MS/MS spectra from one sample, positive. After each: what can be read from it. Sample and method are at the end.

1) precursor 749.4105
(67.055, 100) (C5H7+), (79.055, 95) (C6H7+), (81.034, 39) (C5H5O+), (81.071, 84) (C6H9+), (83.050, 31) (C5H7O+)
(91.055, 90) (C7H7+), (93.070, 84) (C7H9+), (95.050, 59) (C6H7O+), (95.086, 52) (C7H11+), (105.070, 67) (C8H9+)
(107.050, 51) (C7H7O+), (107.086, 33) (C8H11+), (117.070, 36) (C9H9+), (119.086, 41) (C9H11+), (131.086, 31) (C10H11+)
(147.117, 28) (C11H15+), (281.175, 41) (C16H25O4+), (529.316, 66) (C31H45O7+)
ID: Tentative composition C40H61O13+. Energy setting: 27.5.

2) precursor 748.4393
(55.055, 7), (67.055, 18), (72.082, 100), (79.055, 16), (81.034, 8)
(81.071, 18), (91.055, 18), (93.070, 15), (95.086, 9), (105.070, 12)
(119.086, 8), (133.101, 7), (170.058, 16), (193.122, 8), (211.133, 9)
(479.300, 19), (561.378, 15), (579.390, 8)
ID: Small ions: 133.101 C10H13+, 119.086 C9H11+, 105.070 C8H9+. Formula: undetermined. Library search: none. Energy setting: 27.5.

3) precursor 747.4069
(81.071, 1), (469.186, 1) (C26H29O8+), (482.385, 1), (535.270, 1) (C32H39O7+), (747.408, 100) (precursor)
ID: Tentative composition C42H60NaO10+. Energy setting: 27.5.

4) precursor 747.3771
(61.029, 5) (C2H5O2+), (67.055, 4) (C5H7+), (69.034, 3) (C4H5O+), (73.029, 4) (C3H5O2+), (79.055, 5) (C6H7+)
(81.034, 7) (C5H5O+), (81.071, 5) (C6H9+), (85.029, 6) (C4H5O2+), (91.055, 4) (C7H7+), (93.070, 5) (C7H9+)
(97.029, 5) (C5H5O2+), (121.101, 4) (C9H13+), (283.153, 5), (443.189, 7) (C19H32NaO10+), (469.206, 3) (C21H34NaO10+)
(487.215, 8) (C21H36NaO11+), (501.230, 16) (C22H38NaO11+), (747.377, 100) (precursor)
ID: Ion C34H60NaO16+, likely [M+Na]+ of C34H60O16; structure open. Energy setting: 27.5.

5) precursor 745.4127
(61.029, 3) (C2H5O2+), (67.055, 5) (C5H7+), (69.071, 3) (C5H9+), (73.029, 3) (C3H5O2+), (79.055, 4) (C6H7+)
(81.071, 5) (C6H9+), (85.029, 3) (C4H5O2+), (91.040, 2) (C3H7O3+), (91.055, 3) (C7H7+), (93.070, 5) (C7H9+)
(97.029, 3) (C5H5O2+), (105.070, 3) (C8H9+), (149.133, 3) (C11H17+), (243.084, 3) (C9H16NaO6+), (315.193, 3) (C18H28NaO3+)
(453.209, 10) (C21H34NaO9+), (533.272, 6) (C27H42NaO9+), (745.413, 100) (precursor)
ID: Ion C39H62NaO12+, likely [M+Na]+ of C39H62O12; structure open. Energy setting: 27.5.

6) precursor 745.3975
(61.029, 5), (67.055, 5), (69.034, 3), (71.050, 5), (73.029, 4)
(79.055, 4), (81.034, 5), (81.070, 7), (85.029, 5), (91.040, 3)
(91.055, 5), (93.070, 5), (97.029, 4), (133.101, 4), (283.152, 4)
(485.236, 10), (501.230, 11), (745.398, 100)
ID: Small ions: 133.101 C10H13+, 97.029 C5H5O2+, 93.070 C7H9+. Formula: undetermined. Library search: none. Energy setting: 27.5.

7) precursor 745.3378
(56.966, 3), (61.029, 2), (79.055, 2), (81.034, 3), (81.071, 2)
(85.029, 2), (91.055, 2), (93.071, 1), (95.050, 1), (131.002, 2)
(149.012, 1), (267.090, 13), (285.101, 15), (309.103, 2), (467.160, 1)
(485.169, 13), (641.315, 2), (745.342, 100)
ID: Formula: undetermined. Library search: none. Energy setting: 27.5.

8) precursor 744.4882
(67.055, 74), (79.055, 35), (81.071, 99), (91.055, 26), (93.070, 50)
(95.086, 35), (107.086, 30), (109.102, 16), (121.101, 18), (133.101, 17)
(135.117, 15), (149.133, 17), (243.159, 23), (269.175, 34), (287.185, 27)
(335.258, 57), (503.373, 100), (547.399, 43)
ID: Small ions: 149.133 C11H17+, 135.117 C10H15+, 133.101 C10H13+, 121.101 C9H13+, 109.102 C8H13+, 107.086 C8H11+. Formula: undetermined. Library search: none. Energy setting: 27.5.

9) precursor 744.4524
(55.055, 31) (C4H7+), (67.055, 90) (C5H7+), (69.071, 37) (C5H9+), (79.055, 78) (C6H7+), (81.071, 72) (C6H9+)
(91.055, 53) (C7H7+), (93.070, 86) (C7H9+), (95.086, 29) (C7H11+), (97.065, 26) (C6H9O+), (105.070, 29) (C8H9+)
(107.086, 58) (C8H11+), (119.086, 25) (C9H11+), (135.117, 62) (C10H15+), (255.159, 100) (C14H23O4+), (275.200, 35) (C18H27O2+)
(435.273, 25) (C25H39O6+), (449.290, 89) (C26H41O6+), (529.353, 48)
ID: Tentative composition C38H66NO13+. Energy setting: 27.5.

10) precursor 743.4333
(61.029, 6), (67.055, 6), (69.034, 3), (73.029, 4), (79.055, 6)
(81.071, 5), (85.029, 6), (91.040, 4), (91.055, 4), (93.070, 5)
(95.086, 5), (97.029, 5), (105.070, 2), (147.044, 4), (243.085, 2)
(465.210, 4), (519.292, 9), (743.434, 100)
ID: Small ions: 105.070 C8H9+, 97.029 C5H5O2+. Formula: undetermined. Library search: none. Energy setting: 27.5.

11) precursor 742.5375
(55.055, 7), (57.071, 22) (C4H9+), (67.055, 20) (C5H7+), (69.071, 8) (C5H9+), (71.086, 16) (C5H11+)
(72.081, 77) (C4H10N+), (79.055, 19) (C6H7+), (81.071, 21) (C6H9+), (83.086, 8) (C6H11+), (91.055, 11) (C7H7+)
(93.070, 23) (C7H9+), (95.086, 18) (C7H11+), (105.070, 8) (C8H9+), (107.086, 7) (C8H11+), (109.102, 8) (C8H13+)
(170.058, 35) (C4H13NO4P+), (317.248, 12) (C21H33O2+), (573.487, 100) (C37H65O4+ loss of C4H12NO4P)
ID: Ion C41H77NO8P+, likely [M+H]+ of C41H76NO8P; structure open. Class: Glycerophospholipids. Energy setting: 27.5.
Possible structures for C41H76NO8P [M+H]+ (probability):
CCC=CCC=CCC=CCCCCCCCC(=O)OCC(COP(=O)(O)OCCN(C)C)OC(=O)CCCCCCCCCCCCCCC 29%
CCC=CCC=CCC=CCCCCCCCC(=O)OC(COC(=O)CCCCCCCCCCCCCCC)COP(=O)(O)OCCN(C)C 10%
CCCCC=CCCCCCCCC(=O)OCC(COP(=O)(O)OCCN(C)C)OC(=O)CCCCCCCCCC=CCC=CCCCCC 6%
CCCCC=CCCCCCCCC(=O)OC(COC(=O)CCCCCCCCCC=CCC=CCCCCC)COP(=O)(O)OCCN(C)C 4%
other 51%

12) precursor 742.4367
(55.055, 21) (C4H7+), (67.055, 36) (C5H7+), (69.071, 26) (C5H9+), (79.055, 36) (C6H7+), (81.071, 24) (C6H9+)
(91.055, 21) (C7H7+), (93.070, 35) (C7H9+), (95.086, 12) (C7H11+), (97.102, 12) (C7H13+), (105.070, 13) (C8H9+)
(107.086, 26) (C8H11+), (135.117, 30) (C10H15+), (223.133, 14) (C13H19O3+), (255.159, 61) (C14H23O4+), (273.184, 13) (C18H25O2+)
(291.195, 93) (C18H27O3+), (365.232, 32) (C21H33O5+), (545.347, 100) (C32H49O7+ loss of C6H15NO6)
ID: Ion C38H64NO13+, likely [M+NH4]+ of C38H60O13; structure open. Energy setting: 27.5.

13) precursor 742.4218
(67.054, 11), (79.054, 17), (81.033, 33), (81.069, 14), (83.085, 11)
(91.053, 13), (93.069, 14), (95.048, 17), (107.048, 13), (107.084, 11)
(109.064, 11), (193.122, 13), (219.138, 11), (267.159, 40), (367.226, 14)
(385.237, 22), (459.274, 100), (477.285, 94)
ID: Formula: undetermined. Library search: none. Energy setting: 27.5.

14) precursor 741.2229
(57.034, 14) (C3H5O+), (69.034, 16) (C4H5O+), (71.050, 78) (C4H7O+), (83.050, 25) (C5H7O+), (85.029, 100) (C4H5O2+)
(111.044, 17) (C6H7O2+), (129.055, 30) (C6H9O3+), (137.023, 10) (C7H5O3+), (163.060, 10) (C6H11O5+), (303.050, 82) (C15H11O7+)
(315.050, 21) (C16H11O7+), (345.060, 43) (C17H13O8+), (369.060, 15) (C19H13O8+), (395.075, 11) (C21H15O8+), (413.087, 28) (C21H17O9+)
(431.097, 18) (C21H19O10+), (449.108, 50) (C21H21O11+), (595.165, 21) (C27H31O15+ loss of C6H10O4)
ID: [M+H]+ of C33H40O19; a weak lead is CC1OC(OC2C(C)OC(Oc3c(-c4ccc(O)c(O)c4)oc4cc(O)cc(O)c4c3=O)C(OC3OC(C)C(O)C(O)C3O)C2O)C(O)C(O)C1O or something close to it. Class: Flavonoids. Energy setting: 27.5.

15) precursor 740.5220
(57.071, 20) (C4H9+), (67.055, 16) (C5H7+), (71.086, 14) (C5H11+), (72.082, 81) (C4H10N+), (79.055, 12) (C6H7+)
(81.071, 15) (C6H9+), (91.055, 20) (C7H7+), (93.070, 11) (C7H9+), (95.086, 18) (C7H11+), (105.070, 21) (C8H9+)
(117.070, 8) (C9H9+), (119.086, 16) (C9H11+), (131.086, 9) (C10H11+), (133.101, 11) (C10H13+), (145.101, 8) (C11H13+)
(170.058, 37) (C4H13NO4P+), (315.232, 16) (C21H31O2+), (571.472, 100) (C37H63O4+ loss of C4H12NO4P)
ID: Ion C41H75NO8P+, likely [M+H]+ of C41H74NO8P; structure open. Class: Glycerophospholipids. Energy setting: 27.5.
Possible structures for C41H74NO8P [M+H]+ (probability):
CCC=CCC=CCC=CCC=CCCCCC(=O)OC(COC(=O)CCCCCCCCCCCCCCC)COP(=O)(O)OCCN(C)C 27%
CCC=CCC=CCC=CCC=CCCCCC(=O)OCC(COP(=O)(O)OCCN(C)C)OC(=O)CCCCCCCCCCCCCCC 20%
CCCCC=CCCCCCCCC(=O)OC(COC(=O)CCCCCCC=CCC=CCC=CCCCCC)COP(=O)(O)OCCN(C)C 11%
CCCCC=CCCCCCCCC(=O)OCC(COP(=O)(O)OCCN(C)C)OC(=O)CCCCCCC=CCC=CCC=CCCCCC 4%
other 38%

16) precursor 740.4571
(55.055, 33) (C4H7+), (67.055, 71) (C5H7+), (69.071, 19) (C5H9+), (79.055, 54) (C6H7+), (81.071, 71) (C6H9+)
(91.055, 36) (C7H7+), (93.070, 71) (C7H9+), (95.086, 54) (C7H11+), (105.070, 29) (C8H9+), (107.086, 40) (C8H11+)
(109.101, 20) (C8H13+), (121.101, 27) (C9H13+), (135.117, 24) (C10H15+), (145.101, 25) (C11H13+), (163.112, 28) (C11H15O+)
(283.154, 93) (C15H23O5+), (335.258, 100) (C21H35O3+), (543.367, 80) (C33H51O6+ loss of C6H15NO6)
ID: Tentative composition C39H66NO12+. Energy setting: 27.5.

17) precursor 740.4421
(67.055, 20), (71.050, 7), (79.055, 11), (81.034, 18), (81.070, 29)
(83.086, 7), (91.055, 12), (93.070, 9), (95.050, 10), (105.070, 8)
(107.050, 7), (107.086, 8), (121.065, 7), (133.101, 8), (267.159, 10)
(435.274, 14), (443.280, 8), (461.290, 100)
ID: Small ions: 133.101 C10H13+, 121.065 C8H9O+, 107.086 C8H11+, 107.050 C7H7O+, 105.070 C8H9+, 95.050 C6H7O+. Formula: undetermined. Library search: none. Energy setting: 27.5.

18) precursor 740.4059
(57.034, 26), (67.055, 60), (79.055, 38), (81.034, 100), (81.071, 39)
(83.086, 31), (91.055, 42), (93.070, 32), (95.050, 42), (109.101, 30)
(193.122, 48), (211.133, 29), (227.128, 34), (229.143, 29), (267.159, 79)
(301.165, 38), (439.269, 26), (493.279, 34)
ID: Small ions: 109.101 C8H13+. Formula: undetermined. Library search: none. Energy setting: 27.5.

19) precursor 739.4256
(67.055, 87) (C5H7+), (79.055, 80) (C6H7+), (81.034, 77) (C5H5O+), (81.071, 100) (C6H9+), (91.055, 92) (C7H7+)
(93.070, 79) (C7H9+), (95.050, 43) (C6H7O+), (97.065, 47) (C6H9O+), (105.070, 79) (C8H9+), (107.086, 60) (C8H11+)
(119.086, 52) (C9H11+), (133.101, 43) (C10H13+), (193.122, 52) (C12H17O2+), (211.133, 67) (C12H19O3+), (275.201, 92) (C18H27O2+)
(285.170, 47) (C15H25O5+), (349.237, 52) (C21H33O4+), (559.363, 46) (C33H51O7+ loss of C6H12O6)
ID: Tentative composition C39H63O13+. Energy setting: 27.5.

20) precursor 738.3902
(55.055, 17) (C4H7+), (67.055, 19) (C5H7+), (79.055, 16) (C6H7+), (81.034, 72) (C5H5O+), (81.071, 24) (C6H9+)
(83.086, 22) (C6H11+), (91.055, 25) (C7H7+), (93.070, 21) (C7H9+), (95.050, 24) (C6H7O+), (105.070, 22) (C8H9+)
(133.101, 26) (C10H13+), (193.122, 21) (C12H17O2+), (267.159, 100) (C15H23O4+), (299.149, 60) (C15H23O6+), (459.273, 19)
(473.253, 24), (477.286, 17), (491.263, 90)
ID: Tentative composition C34H60NO16+. Energy setting: 27.5.

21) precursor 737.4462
(55.055, 27) (C4H7+), (67.055, 77) (C5H7+), (69.071, 25) (C5H9+), (71.050, 30) (C4H7O+), (79.055, 55) (C6H7+)
(81.034, 43) (C5H5O+), (81.071, 100) (C6H9+), (91.055, 62) (C7H7+), (93.070, 53) (C7H9+), (95.086, 37) (C7H11+)
(105.070, 47) (C8H9+), (107.086, 37) (C8H11+), (119.086, 32) (C9H11+), (131.086, 25) (C10H11+), (133.101, 31) (C10H13+)
(147.117, 25) (C11H15+), (275.200, 43) (C18H27O2+), (543.367, 25) (C33H51O6+ loss of C7H14O6)
ID: Ion C40H65O12+, likely [M+H]+ of C40H64O12; structure open. Energy setting: 27.5.

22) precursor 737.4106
(55.055, 56) (C4H7+), (67.055, 90) (C5H7+), (79.055, 87) (C6H7+), (81.034, 84) (C5H5O+), (81.071, 100) (C6H9+)
(83.086, 39) (C6H11+), (91.055, 81) (C7H7+), (93.070, 69) (C7H9+), (95.050, 44) (C6H7O+), (95.086, 43) (C7H11+)
(97.029, 35) (C5H5O2+), (105.070, 54) (C8H9+), (107.086, 40) (C8H11+), (119.086, 49) (C9H11+), (193.123, 36) (C12H17O2+)
(273.185, 32) (C18H25O2+), (291.195, 71) (C18H27O3+), (557.347, 36) (C33H49O7+ loss of C6H12O6)
ID: Tentative composition C39H61O13+. Energy setting: 27.5.

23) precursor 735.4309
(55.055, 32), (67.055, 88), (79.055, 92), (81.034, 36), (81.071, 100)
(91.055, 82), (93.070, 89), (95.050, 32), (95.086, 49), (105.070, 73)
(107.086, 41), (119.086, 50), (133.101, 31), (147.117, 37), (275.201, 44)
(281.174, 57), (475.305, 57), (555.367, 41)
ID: Mass differences fit C6H12O6 to 555.367. Small ions: 147.117 C11H15+, 133.101 C10H13+, 119.086 C9H11+, 107.086 C8H11+, 105.070 C8H9+, 95.086 C7H11+, 95.050 C6H7O+. Formula: undetermined. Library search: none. Energy setting: 27.5.

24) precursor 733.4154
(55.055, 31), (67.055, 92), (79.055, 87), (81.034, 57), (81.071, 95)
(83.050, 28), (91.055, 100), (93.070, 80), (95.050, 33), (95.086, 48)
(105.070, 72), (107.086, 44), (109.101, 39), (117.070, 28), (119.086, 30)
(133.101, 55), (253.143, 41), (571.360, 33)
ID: Small ions: 133.101 C10H13+, 119.086 C9H11+, 117.070 C9H9+, 109.101 C8H13+, 107.086 C8H11+, 105.070 C8H9+. Formula: undetermined. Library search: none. Energy setting: 27.5.

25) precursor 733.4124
(61.029, 4) (C2H5O2+), (67.055, 5) (C5H7+), (69.034, 3) (C4H5O+), (73.029, 3) (C3H5O2+), (79.055, 5) (C6H7+)
(81.071, 5) (C6H9+), (85.029, 4) (C4H5O2+), (91.055, 4) (C7H7+), (93.070, 6) (C7H9+), (95.086, 3) (C7H11+)
(97.029, 4) (C5H5O2+), (105.070, 4) (C8H9+), (107.086, 3) (C8H11+), (119.086, 3) (C9H11+), (135.117, 3) (C10H15+)
(439.194, 11) (C20H32NaO9+), (535.285, 5), (733.413, 100) (precursor)
ID: Ion C38H62NaO12+, likely [M+Na]+ of C38H62O12; structure open. Energy setting: 27.5.

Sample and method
Source given for the study: Cheniella glauca
Instrument: Q Exactive
Data set: Reference metabolome of Cheniella glauca, several tissues, redundant spectra removed
